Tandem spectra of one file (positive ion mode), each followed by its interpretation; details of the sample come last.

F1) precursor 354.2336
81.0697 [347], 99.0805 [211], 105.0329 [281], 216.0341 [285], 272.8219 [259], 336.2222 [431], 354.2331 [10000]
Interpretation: Best ion formula, uncertain: C18H34NaO5+. What was isolated is the M+1 isotope of that ion. Observed at 250 s.

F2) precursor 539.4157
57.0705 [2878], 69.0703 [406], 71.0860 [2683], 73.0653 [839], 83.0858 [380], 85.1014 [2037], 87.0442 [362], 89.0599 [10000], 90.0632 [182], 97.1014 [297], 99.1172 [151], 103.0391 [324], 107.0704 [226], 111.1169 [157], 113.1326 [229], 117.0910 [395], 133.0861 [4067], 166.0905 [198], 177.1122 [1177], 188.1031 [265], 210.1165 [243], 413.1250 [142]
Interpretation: [M+H]+ of C28H58O9; probably Octaethylene glycol monododecyl ether, CCCCCCCCCCCCOCCOCCOCCOCCOCCOCCOCCOCCO or a near isomer. Likely class: Organooxygen compounds. Estimated probability 0.71. Observed at 352 s.
Candidates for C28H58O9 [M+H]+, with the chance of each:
  Octaethylene glycol monododecyl ether, CCCCCCCCCCCCOCCOCCOCCOCCOCCOCCOCCOCCO: 0.71
  something else: 0.29
Peak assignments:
  57.0705 = C4H9+
  69.0703 = C5H9+
  71.0860 = C5H11+
  73.0653 = C4H9O+
  85.1014 = C6H13+
  89.0599 = C4H9O2+
  133.0861 = C6H13O3+
  177.1122 = C8H17O4+

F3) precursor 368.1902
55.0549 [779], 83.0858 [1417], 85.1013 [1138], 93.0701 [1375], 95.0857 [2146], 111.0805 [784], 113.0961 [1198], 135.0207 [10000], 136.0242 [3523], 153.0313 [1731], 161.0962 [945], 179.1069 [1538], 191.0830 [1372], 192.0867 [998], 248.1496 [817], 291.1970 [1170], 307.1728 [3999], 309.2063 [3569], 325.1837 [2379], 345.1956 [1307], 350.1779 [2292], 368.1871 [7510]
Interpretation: Losses from the precursor: HNCO to 325.1837. Low-mass fragments fit 113.0961 C7H13O+, 111.0805 C7H11O+, 95.0857 C7H11+, 93.0701 C7H9+, 85.1013 C6H13+, 83.0858 C6H11+. Observed at 267 s.

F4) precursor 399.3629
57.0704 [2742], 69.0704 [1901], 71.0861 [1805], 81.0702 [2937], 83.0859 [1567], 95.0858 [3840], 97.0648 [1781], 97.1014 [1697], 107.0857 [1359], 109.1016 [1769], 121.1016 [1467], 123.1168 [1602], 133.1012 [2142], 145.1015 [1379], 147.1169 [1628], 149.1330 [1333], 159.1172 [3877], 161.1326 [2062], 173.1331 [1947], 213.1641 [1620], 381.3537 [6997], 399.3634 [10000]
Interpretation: Ion formula C28H47O+; adduct and structure open. Estimated probability 1.00. Observed at 405 s.
Peak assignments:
  57.0704 = C4H9+
  69.0704 = C5H9+
  71.0861 = C5H11+
  81.0702 = C6H9+
  83.0859 = C6H11+
  95.0858 = C7H11+
  97.0648 = C6H9O+
  97.1014 = C7H13+
  107.0857 = C8H11+
  109.1016 = C8H13+
  121.1016 = C9H13+
  123.1168 = C9H15+
  133.1012 = C10H13+
  145.1015 = C11H13+
  147.1169 = C11H15+
  149.1330 = C11H17+
  159.1172 = C12H15+
  161.1326 = C12H17+
  173.1331 = C13H17+
  213.1641 = C16H21+
  399.3634 = C28H47O+ precursor

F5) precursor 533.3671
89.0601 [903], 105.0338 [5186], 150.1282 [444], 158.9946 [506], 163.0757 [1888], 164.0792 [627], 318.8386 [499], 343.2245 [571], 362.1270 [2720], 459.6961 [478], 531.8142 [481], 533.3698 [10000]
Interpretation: Low-mass fragments fit 150.1282 C10H16N+, 89.0601 C4H9O2+. Possible markers: 89.0601 (polyethylene glycol unit). Observed at 317 s.

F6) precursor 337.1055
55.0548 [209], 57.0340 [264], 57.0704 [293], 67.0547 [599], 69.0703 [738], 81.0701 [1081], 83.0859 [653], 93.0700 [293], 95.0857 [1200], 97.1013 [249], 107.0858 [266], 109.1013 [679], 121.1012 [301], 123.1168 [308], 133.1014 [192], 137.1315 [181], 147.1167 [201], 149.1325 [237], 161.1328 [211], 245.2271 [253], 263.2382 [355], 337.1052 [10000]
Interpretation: Likely formula C18H18O5 ([M+Na]+, ion C18H18NaO5+). Estimated probability 0.75. Observed at 365 s.
Peak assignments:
  55.0548 = C4H7+
  57.0340 = C3H5O+
  57.0704 = C4H9+
  67.0547 = C5H7+
  69.0703 = C5H9+
  81.0701 = C6H9+
  83.0859 = C6H11+
  93.0700 = C7H9+
  95.0857 = C7H11+
  97.1013 = C7H13+
  107.0858 = C8H11+
  109.1013 = C8H13+
  121.1012 = C9H13+
  133.1014 = C10H13+
  147.1167 = C11H15+
  337.1052 = C18H18NaO5+ precursor

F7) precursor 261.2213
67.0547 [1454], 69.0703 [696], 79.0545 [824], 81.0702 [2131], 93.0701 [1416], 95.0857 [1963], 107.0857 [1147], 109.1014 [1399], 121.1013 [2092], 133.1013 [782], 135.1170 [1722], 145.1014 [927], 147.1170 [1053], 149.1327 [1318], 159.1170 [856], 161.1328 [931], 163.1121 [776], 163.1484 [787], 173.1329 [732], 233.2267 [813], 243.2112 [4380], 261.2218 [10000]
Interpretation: Tentatively the lipid FA 18:3 (C18H30O2, [M+H-H2O]+). Estimated probability 0.53. Observed at 346 s.
Peak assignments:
  67.0547 = C5H7+
  69.0703 = C5H9+
  79.0545 = C6H7+
  81.0702 = C6H9+
  93.0701 = C7H9+
  95.0857 = C7H11+
  107.0857 = C8H11+
  109.1014 = C8H13+
  121.1013 = C9H13+
  133.1013 = C10H13+
  135.1170 = C10H15+
  145.1014 = C11H13+
  147.1170 = C11H15+
  149.1327 = C11H17+
  159.1170 = C12H15+
  161.1328 = C12H17+
  163.1121 = C11H15O+ (C7H14 lost)
  163.1484 = C12H19+ (C6H10O lost)
  173.1329 = C13H17+ (C5H12O lost)
  233.2267 = C17H29+ (CO lost)
  243.2112 = C18H27+ (H2O lost)
  261.2218 = C18H29O+ precursor

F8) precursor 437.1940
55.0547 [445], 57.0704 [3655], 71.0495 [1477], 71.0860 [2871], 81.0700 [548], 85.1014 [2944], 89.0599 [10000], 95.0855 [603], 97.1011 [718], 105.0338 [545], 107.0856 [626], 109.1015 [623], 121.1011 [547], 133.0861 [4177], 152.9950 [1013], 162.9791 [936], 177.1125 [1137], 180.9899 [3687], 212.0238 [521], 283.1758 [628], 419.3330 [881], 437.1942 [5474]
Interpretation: Best ion formula, uncertain: C24H30NaO6+. This scan alone may not settle the call. Estimated probability 0.69. Observed at 323 s.
Peak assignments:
  55.0547 = C4H7+
  57.0704 = C4H9+
  71.0495 = C4H7O+
  71.0860 = C5H11+
  81.0700 = C6H9+
  85.1014 = C6H13+
  95.0855 = C7H11+
  97.1011 = C7H13+
  105.0338 = C7H5O+
  107.0856 = C8H11+
  109.1015 = C8H13+
  121.1011 = C9H13+
  437.1942 = C24H30NaO6+ precursor

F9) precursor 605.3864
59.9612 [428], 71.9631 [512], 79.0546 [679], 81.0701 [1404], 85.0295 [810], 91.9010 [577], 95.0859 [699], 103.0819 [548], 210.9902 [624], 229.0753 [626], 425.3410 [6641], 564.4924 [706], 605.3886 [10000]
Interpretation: Low-mass fragments fit 95.0859 C7H11+, 81.0701 C6H9+, 79.0546 C6H7+. Observed at 290 s.

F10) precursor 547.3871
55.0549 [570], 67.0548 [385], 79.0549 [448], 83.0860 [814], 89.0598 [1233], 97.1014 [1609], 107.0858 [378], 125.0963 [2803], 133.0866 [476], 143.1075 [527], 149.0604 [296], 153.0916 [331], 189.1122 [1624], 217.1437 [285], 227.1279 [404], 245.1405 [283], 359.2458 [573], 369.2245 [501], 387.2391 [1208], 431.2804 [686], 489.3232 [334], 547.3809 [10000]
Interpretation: Low-mass fragments fit 153.0916 C9H13O2+, 133.0866 C6H13O3+, 125.0963 C8H13O+, 107.0858 C8H11+, 97.1014 C7H13+, 89.0598 C4H9O2+, 83.0860 C6H11+, 79.0549 C6H7+, 67.0548 C5H7+. Possible markers: 133.0866 (polyethylene glycol unit), 89.0598 (polyethylene glycol unit). Observed at 273 s.

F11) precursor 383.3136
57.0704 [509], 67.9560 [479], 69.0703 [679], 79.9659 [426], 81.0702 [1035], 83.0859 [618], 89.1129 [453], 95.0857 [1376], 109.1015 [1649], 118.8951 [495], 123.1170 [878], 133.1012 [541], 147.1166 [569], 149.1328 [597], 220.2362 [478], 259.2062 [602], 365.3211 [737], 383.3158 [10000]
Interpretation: Tentatively 2-[2-(2-pentadecoxyethoxy)ethoxy]ethanol, CCCCCCCCCCCCCCCOCCOCCOCCO or a related isomer (C21H44O4, [M+Na]+). Likely class: Organooxygen compounds. This ion alone may not settle the call. Estimated probability 0.61. Observed at 407 s.
Peak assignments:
  57.0704 = C4H9+
  69.0703 = C5H9+
  81.0702 = C6H9+
  83.0859 = C6H11+
  95.0857 = C7H11+
  109.1015 = C8H13+
  123.1170 = C9H15+
  133.1012 = C10H13+
  147.1166 = C11H15+
  149.1328 = C11H17+
  383.3158 = C21H44NaO4+ precursor

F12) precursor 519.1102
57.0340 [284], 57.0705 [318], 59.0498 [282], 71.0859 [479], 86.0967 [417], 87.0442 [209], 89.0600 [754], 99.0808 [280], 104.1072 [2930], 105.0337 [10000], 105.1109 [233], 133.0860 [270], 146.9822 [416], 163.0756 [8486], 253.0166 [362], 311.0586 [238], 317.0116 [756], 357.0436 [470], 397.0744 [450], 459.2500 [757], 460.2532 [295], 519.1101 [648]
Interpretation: Low-mass fragments fit 104.1072 C5H14NO+, 89.0600 C4H9O2+. Possible markers: 104.1072 (choline). Candidate ion formulas, none certain: C20H27N2O10S2+ 0.10. Observed at 326 s.

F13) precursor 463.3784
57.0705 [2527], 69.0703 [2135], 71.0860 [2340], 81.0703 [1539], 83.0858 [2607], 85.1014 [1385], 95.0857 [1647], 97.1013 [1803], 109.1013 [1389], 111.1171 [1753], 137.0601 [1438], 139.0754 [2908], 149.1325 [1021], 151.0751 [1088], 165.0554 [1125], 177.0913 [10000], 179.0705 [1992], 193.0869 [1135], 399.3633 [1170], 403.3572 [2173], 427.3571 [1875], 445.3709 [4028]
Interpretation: Likely formula C29H50O4 ([M+H]+, ion C29H51O4+). Estimated probability 0.87. Observed at 413 s.
Candidates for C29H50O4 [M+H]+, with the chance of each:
  CC1=C(C)C(=O)C2(CCC(C)(O)CCCC(C)CCCC(C)CCCC(C)C)OC2(C)C1=O: 0.12
  Alpha-Tocospiro A, CC(=O)C1(O)C(C)=C(C)C(=O)C12CCC(C)(CCCC(C)CCCC(C)CCCC(C)C)O2: 0.08
  CC1=C(CCC(C)(O)CCCC(C)CCCC(C)CCCC(C)C)C(=O)C2(C)OC2(C)C1=O: 0.08
  CC(=O)C12OC(C)(CCCC(C)CCCC(C)CCCC(C)C)CCC1(O)C(=O)C(C)=C2C: 0.06
  CC1=C(C)C(=O)C2(CCC(C)(CCCC(C)CCCC(C)CCCC(C)C)O2)C(C)(O)C1=O: 0.04
  something else: 0.62
Peak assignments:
  57.0705 = C4H9+
  69.0703 = C5H9+
  71.0860 = C5H11+
  81.0703 = C6H9+
  83.0858 = C6H11+
  85.1014 = C6H13+
  95.0857 = C7H11+
  97.1013 = C7H13+
  109.1013 = C8H13+
  111.1171 = C8H15+
  137.0601 = C8H9O2+
  139.0754 = C8H11O2+
  149.1325 = C11H17+
  151.0751 = C9H11O2+
  165.0554 = C9H9O3+
  177.0913 = C11H13O2+
  179.0705 = C10H11O3+
  193.0869 = C11H13O3+
  399.3633 = C28H47O+ (CH2O2 + H2O lost)
  403.3572 = C27H47O2+ (C2H4O2 lost)
  427.3571 = C29H47O2+ (2 H2O lost)

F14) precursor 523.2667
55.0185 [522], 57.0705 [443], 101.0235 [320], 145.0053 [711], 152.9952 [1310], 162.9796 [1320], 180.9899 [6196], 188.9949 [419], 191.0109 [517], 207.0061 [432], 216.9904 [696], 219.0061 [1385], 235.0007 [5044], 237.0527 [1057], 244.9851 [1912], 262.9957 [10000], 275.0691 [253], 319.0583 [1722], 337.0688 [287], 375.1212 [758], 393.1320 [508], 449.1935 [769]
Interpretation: Best ion formula, uncertain: C24H44O10P+. Estimated probability 0.57. Observed at 294 s.
Candidates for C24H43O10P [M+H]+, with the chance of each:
  CCCCOC(=O)CC(C(=O)OCCCC)P(=O)(O)C(CC(=O)OCCCC)C(=O)OCCCC (in silico): 0.22
  something else: 0.78
Peak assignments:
  55.0185 = C3H3O+
  57.0705 = C4H9+
  145.0053 = C5H6O3P+
  152.9952 = C3H6O5P+
  162.9796 = C4H4O5P+
  180.9899 = C4H6O6P+
  188.9949 = C6H6O5P+
  191.0109 = C6H8O5P+
  207.0061 = C6H8O6P+
  216.9904 = C7H6O6P+
  219.0061 = C7H8O6P+
  235.0007 = C7H8O7P+
  237.0527 = C8H14O6P+
  244.9851 = C8H6O7P+
  262.9957 = C8H8O8P+
  393.1320 = C16H26O9P+
  449.1935 = C20H34O9P+ (C4H10O lost)

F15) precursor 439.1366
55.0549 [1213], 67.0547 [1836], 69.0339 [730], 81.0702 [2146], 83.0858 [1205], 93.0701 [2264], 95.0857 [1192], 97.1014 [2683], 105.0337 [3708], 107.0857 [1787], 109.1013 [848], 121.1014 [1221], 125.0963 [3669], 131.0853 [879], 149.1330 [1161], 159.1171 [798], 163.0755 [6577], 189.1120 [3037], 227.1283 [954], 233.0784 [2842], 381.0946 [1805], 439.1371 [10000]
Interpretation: Likely formula C22H24O8 ([M+Na]+, ion C22H24NaO8+). Estimated probability 0.85. Observed at 263 s.
Peak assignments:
  55.0549 = C4H7+
  67.0547 = C5H7+
  69.0339 = C4H5O+
  81.0702 = C6H9+
  83.0858 = C6H11+
  93.0701 = C7H9+
  95.0857 = C7H11+
  97.1014 = C7H13+
  105.0337 = C7H5O+
  107.0857 = C8H11+
  109.1013 = C8H13+
  121.1014 = C9H13+
  125.0963 = C8H13O+
  131.0853 = C10H11+
  149.1330 = C11H17+
  159.1171 = C12H15+
  163.0755 = C10H11O2+
  189.1120 = C9H17O4+
  227.1283 = C12H19O4+
  233.0784 = C11H14NaO4+
  381.0946 = C19H18NaO7+ (C3H6O lost)
  439.1371 = C22H24NaO8+ precursor

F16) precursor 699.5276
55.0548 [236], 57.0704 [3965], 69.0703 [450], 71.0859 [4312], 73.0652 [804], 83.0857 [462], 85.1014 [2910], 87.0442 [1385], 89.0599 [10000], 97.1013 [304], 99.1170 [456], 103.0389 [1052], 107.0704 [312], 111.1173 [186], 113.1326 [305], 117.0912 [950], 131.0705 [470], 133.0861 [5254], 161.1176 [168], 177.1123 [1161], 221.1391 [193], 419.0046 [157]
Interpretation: Tentatively CCCCCCCCCCCCCCOCCOCCOCCOCCOCCOCCOCCOCCOCCOCCOCCO or a related isomer (C36H74O12, [M+H]+). Likely class: Organooxygen compounds. Estimated probability 0.54. Observed at 359 s.
Candidates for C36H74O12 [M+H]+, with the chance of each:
  CCCCCCCCCCCCCCOCCOCCOCCOCCOCCOCCOCCOCCOCCOCCOCCO: 0.54
  CCCCCCCCCCCCOCCCCOCCOCCOCCOCCOCCOCCOCCOCCOCCOCCO: 0.04
  something else: 0.42
Peak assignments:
  57.0704 = C4H9+
  69.0703 = C5H9+
  71.0859 = C5H11+
  73.0652 = C4H9O+
  83.0857 = C6H11+
  85.1014 = C6H13+
  87.0442 = C4H7O2+
  89.0599 = C4H9O2+
  99.1170 = C7H15+
  103.0389 = C4H7O3+
  117.0912 = C6H13O2+
  131.0705 = C6H11O3+
  133.0861 = C6H13O3+
  177.1123 = C8H17O4+

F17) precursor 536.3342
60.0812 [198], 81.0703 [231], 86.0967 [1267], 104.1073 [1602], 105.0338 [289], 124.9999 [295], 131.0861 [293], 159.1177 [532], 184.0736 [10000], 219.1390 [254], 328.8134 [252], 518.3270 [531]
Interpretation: Tentatively the lipid LPC 18:2;O (C26H50NO8P, [M+H]+). Estimated probability 0.94. Observed at 259 s.
Peak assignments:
  86.0967 = C5H12N+
  104.1073 = C5H14NO+
  159.1177 = C12H15+
  184.0736 = C5H15NO4P+

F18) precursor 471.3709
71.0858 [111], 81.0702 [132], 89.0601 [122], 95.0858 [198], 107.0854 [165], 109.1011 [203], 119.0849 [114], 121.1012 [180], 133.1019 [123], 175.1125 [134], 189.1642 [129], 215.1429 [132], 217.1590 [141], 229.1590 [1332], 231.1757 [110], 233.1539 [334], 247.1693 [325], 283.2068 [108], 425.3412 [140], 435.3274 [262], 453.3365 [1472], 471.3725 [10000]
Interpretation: Low-mass fragments fit 133.1019 C10H13+, 121.1012 C9H13+, 109.1011 C8H13+, 107.0854 C8H11+, 95.0858 C7H11+, 89.0601 C4H9O2+, 81.0702 C6H9+, 71.0858 C5H11+. Observed at 374 s.

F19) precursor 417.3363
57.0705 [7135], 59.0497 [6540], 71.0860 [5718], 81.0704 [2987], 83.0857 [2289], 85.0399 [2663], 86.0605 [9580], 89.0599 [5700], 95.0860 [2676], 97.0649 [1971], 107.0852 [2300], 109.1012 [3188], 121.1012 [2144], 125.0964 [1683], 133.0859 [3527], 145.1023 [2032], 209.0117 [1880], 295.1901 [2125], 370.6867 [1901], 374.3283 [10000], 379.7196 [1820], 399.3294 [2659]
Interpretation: Ion formula C27H45O3+; adduct and structure open. Estimated probability 0.90. Observed at 319 s.
Candidates, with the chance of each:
  Secalciferol, C=C1CCC(O)CC1=CC=C1CCCC2(C)C1CCC2C(C)CCC(O)C(C)(C)O as [M+H]+: 0.22
  DHCEO, CC(C)CCCC(C)C1CCC2C3=CC(=O)C4(O)CC(O)CCC4(C)C3CCC21C as [M+H]+: 0.14
  CC(C)CCCC(C)C1CCC2C3CCC4CC(=O)OC(=O)CC4(C)C3CCC12C as [M+H]+: 0.04
  (2-hydroxy-3-phenoxypropyl) octadecanoate, CCCCCCCCCCCCCCCCCC(=O)OCC(O)COc1ccccc1 as [M+H-H2O]+: 0.03
  something else: 0.57
Peak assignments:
  57.0705 = C4H9+
  59.0497 = C3H7O+
  71.0860 = C5H11+
  81.0704 = C6H9+
  83.0857 = C6H11+
  95.0860 = C7H11+
  97.0649 = C6H9O+
  107.0852 = C8H11+
  109.1012 = C8H13+
  121.1012 = C9H13+
  125.0964 = C8H13O+
  145.1023 = C11H13+

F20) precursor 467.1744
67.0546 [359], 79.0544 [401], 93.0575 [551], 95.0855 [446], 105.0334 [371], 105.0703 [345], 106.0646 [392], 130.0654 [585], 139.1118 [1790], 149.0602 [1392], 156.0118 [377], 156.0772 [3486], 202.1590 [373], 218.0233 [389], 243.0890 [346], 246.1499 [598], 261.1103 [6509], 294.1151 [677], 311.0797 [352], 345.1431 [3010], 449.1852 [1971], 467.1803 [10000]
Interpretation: Low-mass fragments fit 156.0772 C6H10N3O2+, 139.1118 C9H15O+, 130.0654 C9H8N+, 105.0703 C8H9+, 95.0855 C7H11+, 79.0544 C6H7+, 67.0546 C5H7+. Observed at 269 s.

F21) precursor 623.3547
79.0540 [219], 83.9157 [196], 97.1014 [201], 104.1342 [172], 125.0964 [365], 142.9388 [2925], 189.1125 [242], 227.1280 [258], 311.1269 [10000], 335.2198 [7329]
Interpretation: Candidate ion formulas, none certain: C35H52NaO8+ 0.11. Observed at 285 s.

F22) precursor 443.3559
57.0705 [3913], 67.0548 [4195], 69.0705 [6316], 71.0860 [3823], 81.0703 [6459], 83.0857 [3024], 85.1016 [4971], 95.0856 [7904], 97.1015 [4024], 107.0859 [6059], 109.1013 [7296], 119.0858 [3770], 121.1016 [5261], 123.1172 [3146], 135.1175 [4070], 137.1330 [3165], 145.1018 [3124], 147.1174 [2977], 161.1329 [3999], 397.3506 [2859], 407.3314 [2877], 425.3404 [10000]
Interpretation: Losses from the precursor: CH2O2 to 397.3506. Low-mass fragments fit 161.1329 C12H17+, 147.1174 C11H15+, 145.1018 C11H13+, 137.1330 C10H17+, 135.1175 C10H15+, 123.1172 C9H15+, 121.1016 C9H13+, 119.0858 C9H11+, 109.1013 C8H13+, 107.0859 C8H11+, 97.1015 C7H13+, 95.0856 C7H11+, 85.1016 C6H13+, 83.0857 C6H11+, 81.0703 C6H9+, 71.0860 C5H11+, 69.0705 C5H9+, 67.0548 C5H7+, 57.0705 C4H9+. Observed at 391 s.

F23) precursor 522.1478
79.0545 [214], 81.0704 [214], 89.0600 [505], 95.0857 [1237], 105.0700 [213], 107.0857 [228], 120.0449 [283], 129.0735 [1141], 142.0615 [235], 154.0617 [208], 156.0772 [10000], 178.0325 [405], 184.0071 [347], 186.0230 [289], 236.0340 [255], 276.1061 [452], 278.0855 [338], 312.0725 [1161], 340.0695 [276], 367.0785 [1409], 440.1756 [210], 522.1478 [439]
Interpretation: Low-mass fragments fit 156.0772 C6H10N3O2+, 95.0857 C7H11+, 89.0600 C4H9O2+. Observed at 278 s.

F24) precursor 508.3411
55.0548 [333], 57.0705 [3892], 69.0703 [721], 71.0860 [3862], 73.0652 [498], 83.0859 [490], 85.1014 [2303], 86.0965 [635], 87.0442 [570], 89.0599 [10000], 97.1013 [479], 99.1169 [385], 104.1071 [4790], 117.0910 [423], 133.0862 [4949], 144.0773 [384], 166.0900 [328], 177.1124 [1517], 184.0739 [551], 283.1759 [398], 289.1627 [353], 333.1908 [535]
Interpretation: Candidate ion formulas, none certain: C25H51NO7P+ 0.51. If right, neutral C25H50NO7P, [M+H]+. Assuming C25H51NO7P+: peaks explained: 184.0739 C5H15NO4P+, 117.0910 C6H13O2+, 104.1071 C5H14NO+, 97.1013 C7H13+, 87.0442 C4H7O2+, 86.0965 C5H12N+, 85.1014 C6H13+, 83.0859 C6H11+, 73.0652 C4H9O+, 71.0860 C5H11+, 69.0703 C5H9+, 57.0705 C4H9+. Observed at 354 s.

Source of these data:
Source: Homo sapiens
MS platform: Q Exactive
Preparation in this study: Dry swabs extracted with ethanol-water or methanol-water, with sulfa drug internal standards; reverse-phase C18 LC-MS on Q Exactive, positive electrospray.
Time: day 10
Clinical group: Staphylococcus aureus device infection
Treatment: bacteriophage therapy with antibiotics
Material: skin swab
Method: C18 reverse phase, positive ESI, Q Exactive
Extract: ethanol-water (1:1)
Data set: Bacteriophage
